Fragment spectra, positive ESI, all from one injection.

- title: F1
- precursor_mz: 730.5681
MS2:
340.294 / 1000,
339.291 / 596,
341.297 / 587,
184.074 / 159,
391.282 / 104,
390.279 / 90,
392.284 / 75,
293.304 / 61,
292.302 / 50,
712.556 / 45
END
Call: Tentative composition C41H79NO7P+. The selected precursor is its M+2 isotope peak. RT = 22.0 min

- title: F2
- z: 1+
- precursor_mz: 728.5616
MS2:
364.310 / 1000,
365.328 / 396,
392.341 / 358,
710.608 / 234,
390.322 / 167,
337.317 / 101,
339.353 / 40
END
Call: Tentative composition C41H79NO7P+. A better scan would help confirm this. RT = 22.4 min

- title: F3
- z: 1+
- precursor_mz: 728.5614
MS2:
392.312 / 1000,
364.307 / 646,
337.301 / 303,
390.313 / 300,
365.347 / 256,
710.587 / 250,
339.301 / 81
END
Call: Tentative composition C41H79NO7P+. A better scan would help confirm this. RT = 22.3 min

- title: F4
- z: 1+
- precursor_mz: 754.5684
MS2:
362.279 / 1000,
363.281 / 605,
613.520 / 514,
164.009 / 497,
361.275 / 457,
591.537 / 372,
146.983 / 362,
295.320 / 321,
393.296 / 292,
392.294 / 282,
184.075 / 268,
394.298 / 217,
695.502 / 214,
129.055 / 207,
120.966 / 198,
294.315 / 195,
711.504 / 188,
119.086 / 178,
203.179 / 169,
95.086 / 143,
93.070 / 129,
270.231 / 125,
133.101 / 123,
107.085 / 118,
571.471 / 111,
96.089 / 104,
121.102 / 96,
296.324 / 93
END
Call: Fragments with one fitting formula: 129.055 C6H9O3+, 119.086 C9H11+, 107.085 C8H11+, 95.086 C7H11+, 93.070 C7H9+. No formula scored well. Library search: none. RT = 22.1 min

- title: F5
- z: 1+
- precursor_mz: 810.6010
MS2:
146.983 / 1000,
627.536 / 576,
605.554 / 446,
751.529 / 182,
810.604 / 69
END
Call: Losses from the precursor: C3H9N to 751.529. The ion is C44H86NNaO8P+. A better scan would help confirm this. RT = 22.2 min

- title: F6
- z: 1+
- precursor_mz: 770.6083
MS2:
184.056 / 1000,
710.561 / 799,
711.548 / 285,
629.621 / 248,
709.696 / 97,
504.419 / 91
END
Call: Tentative composition C44H85NO7P+. A better scan would help confirm this. Some main peaks are unassigned, so the spectrum may be mixed. RT = 21.7 min

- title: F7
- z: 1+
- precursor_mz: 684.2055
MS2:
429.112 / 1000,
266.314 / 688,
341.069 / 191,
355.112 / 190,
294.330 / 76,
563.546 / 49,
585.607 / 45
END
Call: Likely siloxane background ion. A better scan would help confirm this. RT = 22.0 min

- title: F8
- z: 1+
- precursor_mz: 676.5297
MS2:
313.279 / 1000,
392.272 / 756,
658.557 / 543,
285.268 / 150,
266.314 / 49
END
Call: The ion is C37H75NO7P+. A better scan would help confirm this. RT = 21.8 min

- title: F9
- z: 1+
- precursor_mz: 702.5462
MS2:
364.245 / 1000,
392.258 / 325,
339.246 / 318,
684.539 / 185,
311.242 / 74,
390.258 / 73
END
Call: Tentative composition C39H77NO7P+. A better scan would help confirm this. RT = 22.1 min

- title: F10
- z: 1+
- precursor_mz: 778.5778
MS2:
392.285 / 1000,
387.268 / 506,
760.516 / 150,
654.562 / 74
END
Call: Tentatively the lipid PE 40:4 (C45H82NO8P, [M+H-H2O]+). A better scan would help confirm this. RT = 22.2 min

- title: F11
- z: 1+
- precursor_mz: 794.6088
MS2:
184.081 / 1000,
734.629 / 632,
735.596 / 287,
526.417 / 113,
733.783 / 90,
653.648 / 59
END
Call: Tentative composition C46H85NO7P+. A better scan would help confirm this. RT = 21.7 min

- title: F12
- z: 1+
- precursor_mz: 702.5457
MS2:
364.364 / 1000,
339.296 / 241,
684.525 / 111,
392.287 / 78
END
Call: Tentative composition C39H77NO7P+. Some main peaks are unassigned, so the spectrum may be mixed. RT = 22.0 min

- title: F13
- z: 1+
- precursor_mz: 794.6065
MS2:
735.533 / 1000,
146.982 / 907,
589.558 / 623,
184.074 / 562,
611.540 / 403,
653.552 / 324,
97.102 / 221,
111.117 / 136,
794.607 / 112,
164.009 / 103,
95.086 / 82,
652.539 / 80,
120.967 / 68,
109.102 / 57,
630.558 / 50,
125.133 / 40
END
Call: Losses from the precursor: C3H9N to 735.533. Peaks explained: 735.533 C41H77NaO7P+, 589.558 C39H73O3+, 146.982 C2H5NaO4P+. Tentatively the lipid PC O-36:2 (C44H86NO7P, [M+Na]+). RT = 21.9 min

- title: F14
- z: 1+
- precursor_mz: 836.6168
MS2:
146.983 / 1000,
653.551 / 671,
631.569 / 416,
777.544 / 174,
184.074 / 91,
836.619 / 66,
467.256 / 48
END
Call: Losses from the precursor: C3H9N to 777.544. Ion C46H88NNaO8P+, likely [M+Na]+ of C46H88NO8P; structure open. Likely class: Glycerophospholipids. A better scan would help confirm this. RT = 22.4 min

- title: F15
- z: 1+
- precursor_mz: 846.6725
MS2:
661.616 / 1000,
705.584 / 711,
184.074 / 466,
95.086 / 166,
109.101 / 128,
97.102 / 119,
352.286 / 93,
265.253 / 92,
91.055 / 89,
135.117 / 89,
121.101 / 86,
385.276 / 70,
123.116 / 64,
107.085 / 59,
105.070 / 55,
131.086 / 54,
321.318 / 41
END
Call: Fragments with one fitting formula: 135.117 C10H15+, 109.101 C8H13+, 97.102 C7H13+, 95.086 C7H11+, 91.055 C7H7+. No formula scored well. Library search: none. RT = 22.3 min

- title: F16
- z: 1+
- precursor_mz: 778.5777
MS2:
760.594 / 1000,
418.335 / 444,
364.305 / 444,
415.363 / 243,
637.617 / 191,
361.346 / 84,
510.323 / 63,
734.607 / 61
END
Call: Tentative composition C45H81NO7P+. RT = 22.1 min

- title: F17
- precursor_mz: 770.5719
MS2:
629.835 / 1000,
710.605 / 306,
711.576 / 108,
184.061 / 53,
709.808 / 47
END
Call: Tentative composition C43H81NO8P+. Some main peaks are unassigned, so the spectrum may be mixed. RT = 21.9 min

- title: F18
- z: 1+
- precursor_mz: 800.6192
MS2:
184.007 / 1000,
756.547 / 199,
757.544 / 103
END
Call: Tentative composition C45H87NO8P+. RT = 21.6 min

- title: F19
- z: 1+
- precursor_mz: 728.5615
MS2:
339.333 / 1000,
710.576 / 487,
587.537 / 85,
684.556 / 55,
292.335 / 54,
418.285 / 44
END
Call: Tentative composition C41H79NO7P+. A better scan would help confirm this. Some main peaks are unassigned, so the spectrum may be mixed. RT = 21.9 min

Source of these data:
Species: Homo sapiens
Acquired on: LTQ Orbitrap Velos
Treatment: viral protein orf7b plasmid
Material: cells
Time: 48 h
Strain: HEK293T
Project: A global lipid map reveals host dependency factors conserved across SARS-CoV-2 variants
